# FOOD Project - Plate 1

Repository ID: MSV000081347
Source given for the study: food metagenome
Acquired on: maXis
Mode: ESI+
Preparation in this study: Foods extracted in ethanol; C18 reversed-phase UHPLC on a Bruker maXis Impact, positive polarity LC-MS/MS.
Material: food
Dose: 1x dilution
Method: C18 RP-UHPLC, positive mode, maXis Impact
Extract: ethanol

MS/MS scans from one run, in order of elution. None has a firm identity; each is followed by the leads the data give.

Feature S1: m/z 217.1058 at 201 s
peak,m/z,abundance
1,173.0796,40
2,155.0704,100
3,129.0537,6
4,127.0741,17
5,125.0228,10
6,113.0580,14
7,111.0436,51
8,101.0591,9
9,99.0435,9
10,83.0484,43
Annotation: Tentatively Lactone G (AA-DEG), O=C1CCCCC(=O)OCCOCCO1 (C10H16O5, [M+H]+).
Ranked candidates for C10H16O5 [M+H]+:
  Lactone G (AA-DEG), O=C1CCCCC(=O)OCCOCCO1 (0.61)
  not listed (0.39)
Peak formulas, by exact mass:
  83.0484 C5H7O+
  99.0435 C5H7O2+
  101.0591 C5H9O2+
  111.0436 C6H7O2+
  113.0580 C6H9O2+
  127.0741 C7H11O2+
  129.0537 C6H9O3+
  155.0704 C8H11O3+
  173.0796 C8H13O4+

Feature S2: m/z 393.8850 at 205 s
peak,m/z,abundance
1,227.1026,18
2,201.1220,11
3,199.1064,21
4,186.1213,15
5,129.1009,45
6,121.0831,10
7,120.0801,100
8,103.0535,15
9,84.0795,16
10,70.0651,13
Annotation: Fragments with one fitting formula: 84.0795 C5H10N+, 70.0651 C4H8N+. Often a marker: 84.0795 (lysine or pipecolate immonium); isomers are possible.

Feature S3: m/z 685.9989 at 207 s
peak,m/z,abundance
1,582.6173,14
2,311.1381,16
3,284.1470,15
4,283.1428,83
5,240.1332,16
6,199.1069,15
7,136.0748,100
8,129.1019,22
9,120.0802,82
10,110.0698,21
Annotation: Unknown.

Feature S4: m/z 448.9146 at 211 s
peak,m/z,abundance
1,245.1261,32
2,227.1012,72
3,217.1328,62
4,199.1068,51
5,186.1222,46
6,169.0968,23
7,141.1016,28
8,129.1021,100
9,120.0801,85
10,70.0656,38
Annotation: Fragments with one fitting formula: 70.0656 C4H8N+. Often a marker: 70.0656 (proline immonium); isomers are possible.

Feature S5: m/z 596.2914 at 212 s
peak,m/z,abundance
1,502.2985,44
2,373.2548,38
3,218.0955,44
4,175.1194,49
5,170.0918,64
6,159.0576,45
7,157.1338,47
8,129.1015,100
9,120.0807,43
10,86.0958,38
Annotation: Fragments with one fitting formula: 86.0958 C5H12N+. Often a marker: 86.0958 (leucine or isoleucine immonium); isomers are possible.

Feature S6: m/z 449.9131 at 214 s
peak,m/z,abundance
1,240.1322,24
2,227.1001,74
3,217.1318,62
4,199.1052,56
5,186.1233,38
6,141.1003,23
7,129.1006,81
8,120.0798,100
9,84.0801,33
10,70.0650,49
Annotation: Fragments with one fitting formula: 84.0801 C5H10N+, 70.0650 C4H8N+. Often a marker: 84.0801 (lysine or pipecolate immonium), 70.0650 (proline immonium); isomers are possible.

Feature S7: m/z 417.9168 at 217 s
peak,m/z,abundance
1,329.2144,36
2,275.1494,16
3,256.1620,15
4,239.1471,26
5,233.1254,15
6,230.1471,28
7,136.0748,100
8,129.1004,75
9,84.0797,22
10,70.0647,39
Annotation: Fragments with one fitting formula: 84.0797 C5H10N+, 70.0647 C4H8N+. Often a marker: 84.0797 (lysine or pipecolate immonium), 70.0647 (proline immonium); isomers are possible.

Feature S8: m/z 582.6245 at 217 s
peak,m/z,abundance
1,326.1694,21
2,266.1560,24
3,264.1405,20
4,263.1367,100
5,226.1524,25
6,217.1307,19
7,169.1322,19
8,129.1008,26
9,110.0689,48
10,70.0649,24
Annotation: Fragments with one fitting formula: 70.0649 C4H8N+. Often a marker: 70.0649 (proline immonium); isomers are possible.

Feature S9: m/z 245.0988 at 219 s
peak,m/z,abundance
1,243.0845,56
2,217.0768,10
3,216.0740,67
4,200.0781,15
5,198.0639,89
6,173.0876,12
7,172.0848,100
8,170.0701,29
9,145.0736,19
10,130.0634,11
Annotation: Best ion formula, uncertain: C11H17O6+. This ion alone may not settle the call. Some main peaks are unassigned, so the spectrum may be mixed.

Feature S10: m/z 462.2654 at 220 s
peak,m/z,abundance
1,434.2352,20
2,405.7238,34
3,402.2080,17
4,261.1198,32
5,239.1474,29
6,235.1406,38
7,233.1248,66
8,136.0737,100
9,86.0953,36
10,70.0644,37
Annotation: Mass differences fit C2H4 to 434.2352. Fragments with one fitting formula: 86.0953 C5H12N+, 70.0644 C4H8N+. Often a marker: 86.0953 (leucine or isoleucine immonium), 70.0644 (proline immonium); isomers are possible.

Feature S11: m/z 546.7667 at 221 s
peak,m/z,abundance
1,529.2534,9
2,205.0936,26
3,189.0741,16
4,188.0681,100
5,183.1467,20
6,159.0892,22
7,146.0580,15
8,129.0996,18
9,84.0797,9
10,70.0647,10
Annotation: Fragments with one fitting formula: 84.0797 C5H10N+, 70.0647 C4H8N+.

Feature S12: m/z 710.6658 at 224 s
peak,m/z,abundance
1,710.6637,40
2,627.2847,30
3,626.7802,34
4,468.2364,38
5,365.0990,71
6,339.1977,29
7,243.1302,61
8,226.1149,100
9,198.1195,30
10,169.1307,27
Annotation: Unassigned.

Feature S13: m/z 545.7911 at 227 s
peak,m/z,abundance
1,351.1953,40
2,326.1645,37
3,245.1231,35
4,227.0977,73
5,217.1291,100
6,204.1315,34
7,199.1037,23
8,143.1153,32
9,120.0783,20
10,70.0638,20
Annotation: Fragments with one fitting formula: 70.0638 C4H8N+. Often a marker: 70.0638 (proline immonium); isomers are possible.

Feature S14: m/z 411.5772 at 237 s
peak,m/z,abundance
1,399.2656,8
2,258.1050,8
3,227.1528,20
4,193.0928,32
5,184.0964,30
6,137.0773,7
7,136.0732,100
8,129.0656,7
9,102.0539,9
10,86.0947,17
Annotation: Fragments with one fitting formula: 102.0539 C4H8NO2+, 86.0947 C5H12N+. Often a marker: 86.0947 (leucine or isoleucine immonium); isomers are possible.

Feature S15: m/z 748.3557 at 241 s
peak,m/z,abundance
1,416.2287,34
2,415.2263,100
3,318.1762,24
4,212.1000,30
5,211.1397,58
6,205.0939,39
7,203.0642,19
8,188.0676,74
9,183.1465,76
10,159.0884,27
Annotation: No annotation.
